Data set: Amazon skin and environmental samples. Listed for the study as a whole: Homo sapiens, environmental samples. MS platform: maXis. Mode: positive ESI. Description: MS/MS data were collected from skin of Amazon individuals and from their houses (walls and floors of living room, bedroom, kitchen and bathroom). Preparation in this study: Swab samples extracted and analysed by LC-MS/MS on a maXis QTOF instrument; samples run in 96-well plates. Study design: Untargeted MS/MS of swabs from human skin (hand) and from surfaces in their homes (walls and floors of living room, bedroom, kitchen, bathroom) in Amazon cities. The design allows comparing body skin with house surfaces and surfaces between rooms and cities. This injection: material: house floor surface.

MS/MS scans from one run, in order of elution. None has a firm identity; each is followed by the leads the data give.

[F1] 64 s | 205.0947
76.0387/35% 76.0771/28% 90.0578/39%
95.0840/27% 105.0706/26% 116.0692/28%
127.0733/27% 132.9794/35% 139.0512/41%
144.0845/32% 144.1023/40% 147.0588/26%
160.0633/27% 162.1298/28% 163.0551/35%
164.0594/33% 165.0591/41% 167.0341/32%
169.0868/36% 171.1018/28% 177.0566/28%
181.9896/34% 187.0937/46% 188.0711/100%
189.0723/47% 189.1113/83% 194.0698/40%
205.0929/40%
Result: Low-mass fragments fit 144.1023 C7H14NO2+, 105.0706 C8H9+, 76.0387 C2H6NO2+.

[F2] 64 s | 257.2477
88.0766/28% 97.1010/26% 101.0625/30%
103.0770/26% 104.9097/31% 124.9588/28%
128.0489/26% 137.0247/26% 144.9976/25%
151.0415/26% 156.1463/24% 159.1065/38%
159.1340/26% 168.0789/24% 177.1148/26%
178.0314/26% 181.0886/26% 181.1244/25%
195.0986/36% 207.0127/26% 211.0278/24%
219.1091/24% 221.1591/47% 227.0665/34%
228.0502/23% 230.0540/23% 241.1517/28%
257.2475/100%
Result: Best ion formula, uncertain: C16H33O2+. Some main peaks are unassigned, so the spectrum may be mixed.

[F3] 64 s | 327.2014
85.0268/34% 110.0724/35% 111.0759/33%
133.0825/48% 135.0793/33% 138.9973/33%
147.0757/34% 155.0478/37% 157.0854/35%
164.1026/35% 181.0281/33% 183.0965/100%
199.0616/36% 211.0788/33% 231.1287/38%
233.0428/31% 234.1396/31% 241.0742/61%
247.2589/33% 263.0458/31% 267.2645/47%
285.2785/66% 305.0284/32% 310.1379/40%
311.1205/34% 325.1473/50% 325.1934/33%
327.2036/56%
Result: Best ion formula, uncertain: C14H31O8+. Some main peaks are unassigned, so the spectrum may be mixed.

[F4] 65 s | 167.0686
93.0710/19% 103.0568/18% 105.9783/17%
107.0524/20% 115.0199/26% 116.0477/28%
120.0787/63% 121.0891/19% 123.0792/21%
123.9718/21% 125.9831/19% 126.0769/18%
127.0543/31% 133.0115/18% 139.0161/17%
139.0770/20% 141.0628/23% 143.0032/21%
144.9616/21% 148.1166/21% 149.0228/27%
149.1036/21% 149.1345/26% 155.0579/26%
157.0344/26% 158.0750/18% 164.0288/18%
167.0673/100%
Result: Neutral losses: CO2 to 123.0792.

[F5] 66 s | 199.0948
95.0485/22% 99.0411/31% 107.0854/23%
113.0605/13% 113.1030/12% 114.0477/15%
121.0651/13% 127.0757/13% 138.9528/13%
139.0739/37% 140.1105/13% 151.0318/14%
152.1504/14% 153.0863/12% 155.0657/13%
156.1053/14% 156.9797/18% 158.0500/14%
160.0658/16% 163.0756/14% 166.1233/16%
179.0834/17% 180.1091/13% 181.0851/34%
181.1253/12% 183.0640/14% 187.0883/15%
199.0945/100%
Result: Composition C8H16NaO4+; not identified further. Another ion of the same compound would help confirm this.

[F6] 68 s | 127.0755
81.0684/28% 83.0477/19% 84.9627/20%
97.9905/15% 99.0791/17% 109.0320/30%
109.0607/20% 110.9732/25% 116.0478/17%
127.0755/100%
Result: Best ion formula, uncertain: C7H11O2+. This scan alone may not settle the call.

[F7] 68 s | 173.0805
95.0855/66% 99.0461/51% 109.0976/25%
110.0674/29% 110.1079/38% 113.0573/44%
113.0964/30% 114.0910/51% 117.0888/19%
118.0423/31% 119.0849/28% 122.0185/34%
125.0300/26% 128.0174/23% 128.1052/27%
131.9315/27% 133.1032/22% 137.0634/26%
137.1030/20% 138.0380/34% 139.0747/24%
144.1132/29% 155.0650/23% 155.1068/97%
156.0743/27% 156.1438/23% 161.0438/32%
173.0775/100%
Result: Neutral losses: HCl to 137.1030. Low-mass fragments fit 119.0849 C9H11+, 113.0964 C7H13O+, 95.0855 C7H11+.

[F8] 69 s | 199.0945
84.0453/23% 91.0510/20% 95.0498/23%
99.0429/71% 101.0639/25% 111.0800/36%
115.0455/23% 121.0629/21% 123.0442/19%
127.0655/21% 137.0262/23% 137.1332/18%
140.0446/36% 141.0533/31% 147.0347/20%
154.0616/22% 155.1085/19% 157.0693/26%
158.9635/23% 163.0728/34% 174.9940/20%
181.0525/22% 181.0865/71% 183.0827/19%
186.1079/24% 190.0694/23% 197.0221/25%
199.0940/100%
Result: Composition C8H16NaO4+; not identified further. Another ion of the same compound would help confirm this.

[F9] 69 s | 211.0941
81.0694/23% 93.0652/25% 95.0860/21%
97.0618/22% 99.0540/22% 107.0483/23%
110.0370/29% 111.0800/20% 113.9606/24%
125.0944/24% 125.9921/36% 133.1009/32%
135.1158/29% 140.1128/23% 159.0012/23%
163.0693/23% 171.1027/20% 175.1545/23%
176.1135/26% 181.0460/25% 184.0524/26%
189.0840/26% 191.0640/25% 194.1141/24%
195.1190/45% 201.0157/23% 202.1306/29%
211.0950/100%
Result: Best ion formula, uncertain: C9H16NaO4+. This scan alone may not settle the call.

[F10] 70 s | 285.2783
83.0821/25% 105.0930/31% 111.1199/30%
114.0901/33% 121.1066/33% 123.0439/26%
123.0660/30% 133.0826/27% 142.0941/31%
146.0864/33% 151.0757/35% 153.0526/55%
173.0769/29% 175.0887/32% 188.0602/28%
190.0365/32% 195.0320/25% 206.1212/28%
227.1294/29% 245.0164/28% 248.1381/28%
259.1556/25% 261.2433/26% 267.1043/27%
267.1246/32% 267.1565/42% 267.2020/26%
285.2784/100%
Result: Best ion formula, uncertain: C18H37O2+. This scan alone may not settle the call. Some main peaks are unassigned, so the spectrum may be mixed.

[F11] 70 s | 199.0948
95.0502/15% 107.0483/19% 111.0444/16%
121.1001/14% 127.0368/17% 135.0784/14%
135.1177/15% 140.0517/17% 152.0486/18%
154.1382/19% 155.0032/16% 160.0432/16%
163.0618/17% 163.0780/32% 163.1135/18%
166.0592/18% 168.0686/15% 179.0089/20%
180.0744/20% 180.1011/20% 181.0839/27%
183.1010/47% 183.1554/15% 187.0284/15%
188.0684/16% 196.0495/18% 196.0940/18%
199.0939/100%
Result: Best ion formula, uncertain: C8H16NaO4+. Another ion of the same compound would help confirm this.

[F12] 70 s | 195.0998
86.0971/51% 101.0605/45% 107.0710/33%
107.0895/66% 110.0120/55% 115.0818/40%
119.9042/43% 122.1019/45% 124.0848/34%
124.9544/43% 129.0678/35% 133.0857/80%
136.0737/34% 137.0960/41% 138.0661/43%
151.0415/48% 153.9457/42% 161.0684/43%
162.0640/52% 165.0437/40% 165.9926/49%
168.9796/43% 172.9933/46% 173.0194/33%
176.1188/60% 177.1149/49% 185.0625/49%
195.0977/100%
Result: Low-mass fragments fit 107.0710 C4H11O3+, 101.0605 C5H9O2+, 86.0971 C5H12N+. Possible markers: 86.0971 (leucine or isoleucine immonium).

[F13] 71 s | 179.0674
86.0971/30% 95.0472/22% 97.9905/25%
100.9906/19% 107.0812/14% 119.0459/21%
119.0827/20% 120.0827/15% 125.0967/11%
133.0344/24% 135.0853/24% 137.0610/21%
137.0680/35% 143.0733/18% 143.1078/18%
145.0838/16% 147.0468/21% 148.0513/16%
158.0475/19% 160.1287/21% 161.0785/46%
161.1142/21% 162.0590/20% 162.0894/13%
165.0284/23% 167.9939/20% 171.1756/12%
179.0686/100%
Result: Neutral losses: C2H4O2 to 119.0459. Low-mass fragments fit 107.0812 C3H11N2O2+.

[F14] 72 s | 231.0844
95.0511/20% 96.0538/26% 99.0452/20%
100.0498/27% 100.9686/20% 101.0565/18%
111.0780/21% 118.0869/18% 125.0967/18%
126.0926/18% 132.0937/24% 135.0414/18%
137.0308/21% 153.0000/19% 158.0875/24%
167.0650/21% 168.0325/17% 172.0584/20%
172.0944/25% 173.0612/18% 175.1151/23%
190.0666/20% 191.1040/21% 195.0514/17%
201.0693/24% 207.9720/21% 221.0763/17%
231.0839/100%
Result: Best ion formula, uncertain: C8H16NaO6+. This spectrum alone may not be enough to confirm it. Some main peaks are unassigned, so the spectrum may be mixed.

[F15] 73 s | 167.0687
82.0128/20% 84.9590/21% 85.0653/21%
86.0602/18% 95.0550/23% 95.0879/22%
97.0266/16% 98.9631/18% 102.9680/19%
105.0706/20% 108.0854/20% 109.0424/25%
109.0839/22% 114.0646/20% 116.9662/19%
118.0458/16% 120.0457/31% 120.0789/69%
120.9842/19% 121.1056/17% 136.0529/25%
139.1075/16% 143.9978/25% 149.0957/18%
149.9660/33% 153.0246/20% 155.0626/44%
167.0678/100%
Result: Low-mass fragments fit 86.0602 C4H8NO+, 85.0653 C5H9O+.

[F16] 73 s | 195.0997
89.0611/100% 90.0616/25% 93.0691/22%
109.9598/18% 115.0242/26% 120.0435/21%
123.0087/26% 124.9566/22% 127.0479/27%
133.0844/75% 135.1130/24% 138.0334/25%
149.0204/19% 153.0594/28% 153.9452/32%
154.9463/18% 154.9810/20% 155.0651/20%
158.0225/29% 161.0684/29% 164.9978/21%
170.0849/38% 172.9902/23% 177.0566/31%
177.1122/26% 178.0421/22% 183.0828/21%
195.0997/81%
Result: Best ion formula, uncertain: C9H16NaO3+. Another ion of the same compound would help confirm this. Some main peaks are unassigned, so the spectrum may be mixed.

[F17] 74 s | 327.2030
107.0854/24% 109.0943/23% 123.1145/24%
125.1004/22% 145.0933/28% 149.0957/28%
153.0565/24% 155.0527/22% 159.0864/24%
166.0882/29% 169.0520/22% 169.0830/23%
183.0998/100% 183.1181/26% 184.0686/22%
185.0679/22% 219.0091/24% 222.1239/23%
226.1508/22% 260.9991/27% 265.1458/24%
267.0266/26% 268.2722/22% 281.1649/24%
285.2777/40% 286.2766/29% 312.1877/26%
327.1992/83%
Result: Best ion formula, uncertain: C14H31O8+. This scan alone may not settle the call. Some main peaks are unassigned, so the spectrum may be mixed.

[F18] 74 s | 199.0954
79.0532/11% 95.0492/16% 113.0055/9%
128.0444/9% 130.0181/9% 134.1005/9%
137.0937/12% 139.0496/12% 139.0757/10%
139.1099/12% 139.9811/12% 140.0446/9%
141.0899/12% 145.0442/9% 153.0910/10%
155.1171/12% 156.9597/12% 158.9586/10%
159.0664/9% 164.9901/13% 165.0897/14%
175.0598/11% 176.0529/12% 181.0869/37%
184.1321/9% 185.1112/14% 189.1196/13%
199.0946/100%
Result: Best ion formula, uncertain: C8H16NaO4+. Another ion of the same compound would help confirm this.

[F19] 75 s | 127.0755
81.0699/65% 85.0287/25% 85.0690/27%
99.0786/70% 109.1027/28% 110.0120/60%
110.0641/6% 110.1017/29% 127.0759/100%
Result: Composition C7H11O2+; not identified further. This scan alone may not settle the call.
